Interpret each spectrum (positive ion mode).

Scan(title="S1", precMz=534.2849, chargeState="1+", m_z=[188.107, 201.116, 213.091, 213.115, 214.099, 214.122, 227.105, 228.114, 241.121, 428.219, 430.238, 440.221, 441.230, 458.233, 486.264, 501.288, 516.274, 534.286], intensity=[999, 79, 75, 459, 165, 206, 63, 91, 99, 72, 202, 94, 723, 95, 183, 432, 86, 139], label=["C12H14NO+", "", "C14H13O2+", "C14H15NO+•", "C14H14O2+•", "C14H16NO+", "", "", "C16H17O2+", "", "C28H32NO3+", "C29H30NO3+", "C29H31NO3+•", "C29H32NO4+", "C31H36NO4+", "", "C32H38NO5+", "C32H40NO6+ (precursor)"])
-> Best ion formula, uncertain: C32H40NO6+. Retention 806 s.

Scan(title="S2", precMz=360.1959, chargeState="1+", m_z=[130.065, 144.080, 150.067, 161.059, 163.075, 168.080, 170.096, 175.075, 180.081, 182.097, 184.113, 196.111, 214.099, 302.117, 317.140, 330.148, 345.173, 360.196], intensity=[310, 80, 136, 58, 129, 394, 127, 73, 68, 240, 64, 77, 76, 60, 120, 597, 89, 999], label=["C9H8N+", "C10H10N+", "C9H10O2+•", "C10H9O2+", "C10H11O2+", "C12H10N+", "C12H12N+", "C11H11O2+", "C13H10N+", "C13H12N+", "C13H14N+", "C14H14N+", "C14H14O2+•", "C20H16NO2+", "C21H19NO2+•", "C22H20NO2+", "", "C24H26NO2+ (precursor)"])
-> Best ion formula, uncertain: C24H26NO2+. Retention 767 s.

Scan(title="S3", precMz=481.2927, chargeState="1+", m_z=[70.064, 131.104, 251.128, 325.214, 355.225, 356.227, 421.223, 463.280, 478.542, 481.293], intensity=[5, 6, 6, 125, 220, 9, 5, 5, 5, 999], label=["", "", "", "C20H30NaO2+", "", "", "", "", "", "C28H42NaO5+ (precursor)"])
-> Best ion formula, uncertain: C28H42NaO5+. A better scan would help confirm this. Retention 795 s.
Structure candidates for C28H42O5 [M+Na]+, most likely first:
- 0.26 Chaxine B, CC(C)C(C)C=CC(C)C1CCC2C(=CC(=O)OC3(C)CCC(O)CC3=O)C(=O)CCC21C
- 0.74 something else

Scan(title="S4", precMz=518.2903, chargeState="1+", m_z=[59.060, 60.063, 196.110, 200.106, 212.107, 214.122, 215.107, 229.123, 233.117, 247.133, 269.153, 270.148, 287.164, 428.220, 442.239, 460.248, 500.281, 518.287], intensity=[129, 25, 22, 53, 25, 999, 30, 281, 42, 118, 30, 36, 34, 34, 255, 224, 55, 49], label=["", "", "", "C13H14NO+", "", "C14H16NO+", "", "C15H17O2+", "C14H17O3+", "C15H19O3+", "", "", "", "", "", "C29H34NO4+", "C32H38NO4+", "C32H40NO5+ (precursor)"])
-> Ion C32H40NO5+, likely [M+H]+ of C32H39NO5; structure open. Likely class: Naphthopyrans. Retention 787 s.

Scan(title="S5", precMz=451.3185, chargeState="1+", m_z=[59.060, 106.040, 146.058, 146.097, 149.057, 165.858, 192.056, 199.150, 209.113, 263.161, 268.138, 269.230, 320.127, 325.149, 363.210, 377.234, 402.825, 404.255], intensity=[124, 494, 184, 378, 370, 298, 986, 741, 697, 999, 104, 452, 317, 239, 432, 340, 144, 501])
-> Composition C28H44NaO3+; not identified further. This ion alone may not settle the call. Much of the strong signal is not assigned to this ion. Retention 799 s.

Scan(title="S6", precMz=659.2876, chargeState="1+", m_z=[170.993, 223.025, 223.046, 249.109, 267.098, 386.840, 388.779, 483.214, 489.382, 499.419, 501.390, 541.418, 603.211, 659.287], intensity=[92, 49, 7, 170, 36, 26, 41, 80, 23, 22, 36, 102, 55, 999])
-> Best ion formula, uncertain: C33H50NaO8P2+. This ion alone may not settle the call. Retention 817 s.

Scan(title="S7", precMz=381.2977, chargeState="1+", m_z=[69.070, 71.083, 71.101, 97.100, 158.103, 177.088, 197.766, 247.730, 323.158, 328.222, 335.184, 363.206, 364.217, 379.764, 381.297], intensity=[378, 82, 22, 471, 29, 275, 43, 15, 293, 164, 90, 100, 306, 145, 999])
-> Composition C21H42NaO4+; not identified further. This ion alone may not settle the call. Retention 811 s.

Scan(title="S8", precMz=404.2949, m_z=[69.070, 93.070, 106.065, 107.085, 130.064, 158.099, 170.098, 172.111, 196.112, 208.112, 220.115, 234.128, 235.135, 262.156, 264.176, 328.205, 371.257, 386.284], intensity=[209, 358, 273, 298, 500, 253, 210, 315, 382, 293, 316, 308, 314, 209, 999, 544, 343, 651], label=["C5H9+", "C7H9+", "C7H8N+", "C8H11+", "C9H8N+", "", "", "C12H14N+", "C14H14N+", "C15H14N+", "", "C17H16N+", "C17H17N+•", "", "", "", "", "C28H36N+"])
-> Ion C28H38NO+, likely [M+H]+ of C28H37NO; structure open. A better scan would help confirm this. Retention 819 s.
Structure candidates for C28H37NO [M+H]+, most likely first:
- 0.08 CC(C)(O)C1CC=C2C(CCC3(C)C2CCC2Cc4c([nH]c5ccccc45)C23C)C1
- 0.03 CC(C)=CC1CC2(C)C(CCC3(C)C2CCC2Cc4c([nH]c5ccccc45)C23C)O1
- 0.89 something else

Scan(title="S9", precMz=637.3043, chargeState="1+", m_z=[41.037, 57.070, 83.048, 147.116, 211.012, 227.047, 239.048, 253.142, 336.994, 337.023, 338.029, 393.087, 413.056, 469.114, 470.121, 525.181, 526.173, 581.245], intensity=[81, 999, 222, 434, 83, 67, 76, 95, 88, 845, 54, 452, 119, 393, 110, 424, 67, 536], label=["", "C4H9+", "C5H7O+", "C11H15+", "C2H13O7P2+", "C10H12O4P+", "", "", "", "C11H15O8P2+", "", "C15H23O8P2+", "", "", "", "C25H35O8P2+", "", ""])
-> Tentatively CC(C)(C)c1ccc(OP2(=O)OCC3(CO2)COP(=O)(Oc2ccc(C(C)(C)C)cc2C(C)(C)C)OC3)c(C(C)(C)C)c1 (C33H50O8P2, [M+H]+). Retention 816 s.
Structure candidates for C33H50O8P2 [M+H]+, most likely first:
- 0.62 CC(C)(C)c1ccc(OP2(=O)OCC3(CO2)COP(=O)(Oc2ccc(C(C)(C)C)cc2C(C)(C)C)OC3)c(C(C)(C)C)c1
- 0.38 something else

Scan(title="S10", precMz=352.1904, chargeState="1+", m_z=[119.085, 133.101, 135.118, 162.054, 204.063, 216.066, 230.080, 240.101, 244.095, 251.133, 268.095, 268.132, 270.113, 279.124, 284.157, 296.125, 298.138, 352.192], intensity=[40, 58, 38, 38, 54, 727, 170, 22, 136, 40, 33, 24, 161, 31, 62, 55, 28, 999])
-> Best ion formula, uncertain: C22H26NO3+. A better scan would help confirm this. Retention 776 s.

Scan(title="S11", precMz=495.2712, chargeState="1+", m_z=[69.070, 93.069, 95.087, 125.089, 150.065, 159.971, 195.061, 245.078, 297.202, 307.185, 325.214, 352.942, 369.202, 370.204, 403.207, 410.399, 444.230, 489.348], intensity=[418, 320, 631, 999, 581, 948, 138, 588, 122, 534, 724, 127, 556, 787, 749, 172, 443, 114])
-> Best ion formula, uncertain: C28H40NaO6+. Retention 773 s.

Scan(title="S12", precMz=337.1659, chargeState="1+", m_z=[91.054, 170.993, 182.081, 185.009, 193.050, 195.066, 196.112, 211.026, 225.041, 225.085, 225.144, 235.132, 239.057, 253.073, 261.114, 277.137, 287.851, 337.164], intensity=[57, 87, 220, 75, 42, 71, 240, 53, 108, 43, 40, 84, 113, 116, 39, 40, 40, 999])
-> Fragments with one fitting formula: 91.054 C7H7+. Retention 776 s.

Scan(title="S13", precMz=388.2998, chargeState="1+", m_z=[55.054, 67.054, 81.070, 93.070, 95.085, 107.086, 109.101, 119.085, 121.101, 130.065, 133.101, 144.080, 145.101, 172.112, 180.080, 186.128, 194.096, 224.143], intensity=[55, 66, 148, 65, 89, 84, 59, 63, 64, 999, 60, 150, 58, 63, 85, 53, 113, 58], label=["C4H7+", "C5H7+", "C6H9+", "C7H9+", "C7H11+", "C8H11+", "C8H13+", "C9H11+", "C9H13+", "C9H8N+", "C10H13+", "C10H10N+", "C11H13+", "C12H14N+", "C13H10N+", "C13H16N+", "C14H12N+", "C16H18N+"])
-> Best ion formula, uncertain: C28H38N+. Retention 807 s.

Scan(title="S14", precMz=434.2322, chargeState="1+", m_z=[122.090, 128.049, 143.084, 146.060, 157.062, 161.060, 163.078, 175.135, 182.095, 196.076, 231.138, 376.184], intensity=[21, 128, 24, 999, 26, 25, 25, 21, 61, 24, 211, 24], label=["", "C9H6N+", "", "C9H8NO+", "", "", "", "", "", "", "C15H19O2+", ""])
-> Ion C27H32NO4+, likely [M+H]+ of C27H31NO4; structure open. Retention 768 s.

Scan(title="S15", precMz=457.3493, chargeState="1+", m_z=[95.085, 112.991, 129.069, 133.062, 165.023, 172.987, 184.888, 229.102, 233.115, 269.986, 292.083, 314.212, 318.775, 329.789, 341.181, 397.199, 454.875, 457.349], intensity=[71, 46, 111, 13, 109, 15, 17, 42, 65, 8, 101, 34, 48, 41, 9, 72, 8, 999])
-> Fragments with one fitting formula: 129.069 C10H9+, 95.085 C7H11+. Retention 768 s.

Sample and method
Sample origin: Aspergillus section Flavi
Mass spectrometer: Agilent Quadrupole Time-of-Flight LC/MS
Material: agar culture plugs
Extract: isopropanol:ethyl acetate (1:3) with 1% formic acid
Time: 7 days
Medium: Czapek yeast agar (CYA)
Data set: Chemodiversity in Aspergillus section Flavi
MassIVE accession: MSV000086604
